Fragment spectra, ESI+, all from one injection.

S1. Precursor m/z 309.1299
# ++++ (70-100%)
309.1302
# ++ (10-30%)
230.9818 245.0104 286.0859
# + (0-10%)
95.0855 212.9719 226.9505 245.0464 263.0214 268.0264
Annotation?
Tentative composition C14H22NaO6+. This scan alone may not settle the call. RT = 1.1 min

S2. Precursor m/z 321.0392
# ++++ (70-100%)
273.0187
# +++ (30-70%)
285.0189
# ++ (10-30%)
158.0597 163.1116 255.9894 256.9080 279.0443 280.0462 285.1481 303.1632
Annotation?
Tentatively NC(=O)c1ccc(C(O)C(CO)NC(=O)C(Cl)Cl)cc1 or a related isomer (C12H14Cl2N2O4, [M+H]+). (p = 0.51). RT = 1.1 min.
Annotated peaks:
158.0597 = C10H8NO+
163.1116 = C11H15O+
273.0187 = C11H11Cl2N2O2+ loss of CH4O2
285.0189 = C12H11Cl2N2O2+ loss of 2 H2O
Chance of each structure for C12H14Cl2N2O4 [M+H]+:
NC(=O)c1ccc(C(O)C(CO)NC(=O)C(Cl)Cl)cc1: 0.33
O=CNc1ccc(C(O)C(CO)NC(=O)C(Cl)Cl)cc1 (in silico): 0.03
something else: 0.64

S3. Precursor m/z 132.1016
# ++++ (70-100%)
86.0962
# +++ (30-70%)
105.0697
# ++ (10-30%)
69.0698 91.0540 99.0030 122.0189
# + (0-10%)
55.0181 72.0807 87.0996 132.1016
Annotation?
C6H14NO2+; most likely C6H13NO2 as [M+H]+. No structure assigned. RT = 1.1 min

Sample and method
Source: Alternaria
Instrument: Q Exactive
Preparation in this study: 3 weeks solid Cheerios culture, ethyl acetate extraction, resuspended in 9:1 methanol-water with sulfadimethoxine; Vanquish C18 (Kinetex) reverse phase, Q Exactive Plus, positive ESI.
This injection: material: fungal culture extract; extract: ethyl acetate; time: 3 weeks; method: C18 reverse phase, positive ESI, Q Exactive
Title: Chemical and Genetic Fungal Diversity
Keywords: LCMS, ALTERNARIA
Repository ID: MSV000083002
